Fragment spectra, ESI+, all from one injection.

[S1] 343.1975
(84.0435; 22.0) <C4H6NO+>
(101.0723; 13.3)
(110.0701; 16.5) <C5H8N3+>
(116.0671; 14.7)
(120.0805; 51.4) <C8H10N+>
(130.0501; 73.4) <C5H8NO3+>
(131.0483; 15.2) <C9H7O+>
(147.0769; 88.0) <C5H11N2O3+>
(152.0547; 28.8) <C4H10NO5+>
(166.0842; 16.5)
(199.1042; 12.0) <C4H15N4O5+>
(227.1034; 23.0) <C10H15N2O4+>
(244.1280; 100.0) <C10H18N3O4+>
(245.1305; 20.4)
Interpretation: Best ion formula, uncertain: C15H27N4O5+. Elutes at 42 s.
Chance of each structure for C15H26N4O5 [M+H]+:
Val-Pro-Gln, CC(C)C(N)C(=O)N1CCCC1C(=O)NC(CCC(N)=O)C(=O)O: 0.18
Val-Gln-Pro, CC(C)C(N)C(=O)NC(CCC(N)=O)C(=O)N1CCCC1C(=O)O: 0.09
none of these: 0.73

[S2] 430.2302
(120.0787; 36.6)
(132.1013; 44.9) <C6H14NO2+>
(153.9657; 26.4)
(157.1051; 31.5)
(188.0715; 54.1) <C11H10NO2+>
(198.1249; 24.7)
(203.1012; 100.0) <C8H15N2O4+>
(205.0341; 25.0)
(214.1220; 25.7) <C14H16NO+>
(217.1173; 80.5) <C9H17N2O4+>
(229.1511; 35.3)
(241.0862; 33.9) <C15H13O3+>
(283.0960; 25.3)
(332.1422; 25.0) <C13H22N3O7+>
Interpretation: Best ion formula, uncertain: C18H32N5O7+. This spectrum alone may not be enough to confirm it. Elutes at 65 s.

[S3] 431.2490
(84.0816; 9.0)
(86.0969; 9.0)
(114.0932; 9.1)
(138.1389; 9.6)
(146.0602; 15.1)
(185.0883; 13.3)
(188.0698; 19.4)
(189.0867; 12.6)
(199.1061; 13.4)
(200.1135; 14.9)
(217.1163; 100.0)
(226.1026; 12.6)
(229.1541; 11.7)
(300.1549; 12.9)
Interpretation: By mass alone: 86.0969 C5H12N+, 84.0816 C5H10N+. Elutes at 136 s.

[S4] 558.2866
(71.0748; 18.1)
(130.0687; 21.5)
(173.1255; 16.8)
(188.0737; 17.2)
(198.1287; 29.3)
(201.1189; 22.8)
(217.1128; 21.5)
(226.1182; 81.2) <C10H16N3O3+>
(243.1073; 19.0)
(244.0898; 17.2)
(341.1433; 41.2)
(358.1715; 100.0) <C14H24N5O6+>
(359.1723; 19.7)
(409.1356; 17.4)
Interpretation: Ion C23H40N7O9+, likely [M+H]+ of C23H39N7O9; structure open. A better scan would help confirm this. Elutes at 150 s.
Chance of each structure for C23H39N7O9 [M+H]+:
CC(C)CC(NC(=O)C(N)CO)C(=O)N1CCCC1C(=O)NC(CCC(N)=O)C(=O)NC(CC(N)=O)C(=O)O: 0.12
CCC(C)C(NC(=O)C(N)CO)C(=O)N1CCCC1C(=O)NC(CCC(N)=O)C(=O)NC(CC(N)=O)C(=O)O (in silico): 0.06
none of these: 0.82

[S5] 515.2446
(127.0847; 15.9)
(141.1000; 21.7)
(155.0806; 28.5) <C7H11N2O2+>
(169.0960; 21.7) <C8H13N2O2+>
(186.1239; 64.9) <C8H16N3O2+>
(188.0735; 24.6)
(203.1040; 24.4) <C9H11N6+>
(205.0823; 25.6)
(213.1713; 15.1) <C10H21N4O+>
(214.1186; 18.6) <C9H16N3O3+>
(252.1438; 14.9)
(284.1205; 21.3)
(302.1349; 100.0) <C12H20N3O6+>
(303.1402; 31.2)
Interpretation: Ion C21H35N6O9+, likely [M+H]+ of C21H34N6O9; structure open. Likely class: Carboxylic acids and derivatives. A better scan would help confirm this. Elutes at 154 s.
Chance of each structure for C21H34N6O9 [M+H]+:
CC(C)C(NC(=O)C(N)CC(N)=O)C(=O)N1CCCC1C(=O)NCC(=O)NC(CCC(=O)O)C(=O)O (in silico): 0.17
none of these: 0.83

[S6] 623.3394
(136.0753; 11.4) <C8H10NO+>
(167.0789; 14.1)
(212.1035; 28.8)
(229.1540; 100.0) <C11H21N2O3+>
(244.1346; 11.9)
(252.1389; 12.2) <C17H18NO+>
(263.1418; 18.5) <C19H19O+>
(281.1487; 18.3)
(292.1257; 12.7)
(309.1412; 15.6)
(360.1938; 14.9) <C12H30N3O9+>
(363.1616; 12.4)
(363.6543; 12.2)
(399.1768; 11.5)
Interpretation: Best ion formula, uncertain: C29H47N6O9+. This spectrum alone may not be enough to confirm it. Elutes at 264 s.

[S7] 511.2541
(223.1094; 17.9)
(227.1162; 60.2) <C14H15N2O+>
(229.1543; 19.2) <C11H21N2O3+>
(255.1115; 100.0) <C15H15N2O2+>
(255.2468; 18.3)
(256.1177; 41.6)
(257.1176; 15.9)
(267.1594; 15.9)
(276.7151; 17.9)
(283.1069; 45.0) <C16H15N2O3+>
(284.1170; 19.9)
(357.2184; 16.1)
(380.1649; 17.2) <C26H22NO2+>
(466.2319; 18.8) <C26H32N3O5+>
Interpretation: Ion C27H35N4O6+, likely [M+H]+ of C27H34N4O6; structure open. A better scan would help confirm this. Elutes at 278 s.

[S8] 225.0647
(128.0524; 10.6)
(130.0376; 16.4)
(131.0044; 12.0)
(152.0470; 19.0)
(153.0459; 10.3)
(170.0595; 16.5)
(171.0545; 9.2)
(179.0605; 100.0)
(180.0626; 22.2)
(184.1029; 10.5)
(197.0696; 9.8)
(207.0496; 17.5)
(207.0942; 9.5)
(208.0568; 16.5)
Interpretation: Tentatively phenazine-1-carboxylic acid, O=C(O)c1cccc2nc3ccccc3nc12 (C13H8N2O2, [M+H]+). Elutes at 304 s.

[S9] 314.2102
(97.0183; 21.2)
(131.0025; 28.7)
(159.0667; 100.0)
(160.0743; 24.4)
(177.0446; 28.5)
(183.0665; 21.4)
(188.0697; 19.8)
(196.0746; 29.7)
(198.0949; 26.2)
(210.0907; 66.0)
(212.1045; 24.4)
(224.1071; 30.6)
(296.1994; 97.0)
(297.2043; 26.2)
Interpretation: Best ion formula, uncertain: C20H28NO2+. Much of the strong signal is not assigned to this ion. Elutes at 344 s.

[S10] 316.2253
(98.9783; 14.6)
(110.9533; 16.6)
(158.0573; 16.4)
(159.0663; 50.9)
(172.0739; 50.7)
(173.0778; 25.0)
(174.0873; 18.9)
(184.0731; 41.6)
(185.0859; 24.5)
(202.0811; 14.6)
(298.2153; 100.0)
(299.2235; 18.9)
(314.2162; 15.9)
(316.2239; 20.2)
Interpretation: Neutral losses: H2O to 298.2153. Candidate ion formulas, none certain: C20H30NO2+ (30% of fragment height). The first would be C20H29NO2 as [M+H]+. If C20H30NO2+: fragment formulas: 298.2153 C20H28NO+, 172.0739 C11H10NO+. Elutes at 364 s.

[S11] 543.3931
(270.1837; 34.5) <C18H24NO+>
(271.1871; 6.2)
(272.2004; 100.0) <C18H26NO+>
(273.2044; 24.0)
(274.2066; 3.3)
Interpretation: Best ion formula, uncertain: C36H51N2O2+. Elutes at 378 s.

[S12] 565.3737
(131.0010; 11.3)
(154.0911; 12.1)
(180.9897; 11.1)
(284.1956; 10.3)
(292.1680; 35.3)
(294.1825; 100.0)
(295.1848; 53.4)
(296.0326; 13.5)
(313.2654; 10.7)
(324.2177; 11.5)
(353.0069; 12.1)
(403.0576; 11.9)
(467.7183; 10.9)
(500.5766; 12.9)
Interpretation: Best ion formula, uncertain: C36H50N2NaO2+. This ion alone may not settle the call. Elutes at 380 s.

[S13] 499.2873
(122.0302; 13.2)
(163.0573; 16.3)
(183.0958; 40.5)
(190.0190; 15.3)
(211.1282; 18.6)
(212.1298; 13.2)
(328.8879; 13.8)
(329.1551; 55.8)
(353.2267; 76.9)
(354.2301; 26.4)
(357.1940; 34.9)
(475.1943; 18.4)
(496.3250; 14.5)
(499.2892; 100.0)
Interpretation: Best ion formula, uncertain: C24H44NaO9+. A better scan would help confirm this. Elutes at 403 s.

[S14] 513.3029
(169.0460; 9.4) <C6H10NaO4+>
(183.0964; 12.2)
(187.0576; 10.0) <C6H12NaO5+>
(193.1172; 9.5)
(197.1134; 44.1) <C9H18NaO3+>
(211.1303; 15.3) <C10H20NaO3+>
(215.1294; 7.5)
(329.1568; 11.9)
(343.1720; 29.1)
(357.1868; 17.1)
(358.1882; 7.4)
(367.2424; 83.1) <C19H36NaO5+>
(368.2424; 20.8)
(513.3007; 100.0) <precursor>
Interpretation: Best ion formula, uncertain: C25H46NaO9+. Elutes at 426 s.
Chance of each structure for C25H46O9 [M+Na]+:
CCCCCCCC(CC(=O)O)OC(=O)CC(CCCCCC)OC1OC(C)C(O)C(O)C1O: 0.13
CCCCCCCC(CC(=O)O)OC(=O)CC(CCCCCCC)OC1OCC(O)C(O)C1O: 0.04
none of these: 0.83

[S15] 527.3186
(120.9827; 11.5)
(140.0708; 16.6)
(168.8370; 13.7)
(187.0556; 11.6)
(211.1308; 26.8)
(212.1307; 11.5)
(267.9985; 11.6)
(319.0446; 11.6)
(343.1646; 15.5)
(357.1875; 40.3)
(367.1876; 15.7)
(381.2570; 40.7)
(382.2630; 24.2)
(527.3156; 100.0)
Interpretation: Best ion formula, uncertain: C26H48NaO9+. A better scan would help confirm this. Elutes at 443 s.

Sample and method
Study organism: Homo sapiens
MS platform: maXis
Preparation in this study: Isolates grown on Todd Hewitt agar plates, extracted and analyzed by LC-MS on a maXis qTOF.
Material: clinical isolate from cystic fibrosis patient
Medium: Todd Hewitt agar
Dataset: CF Strains Todd Hewitt Agar
Accession: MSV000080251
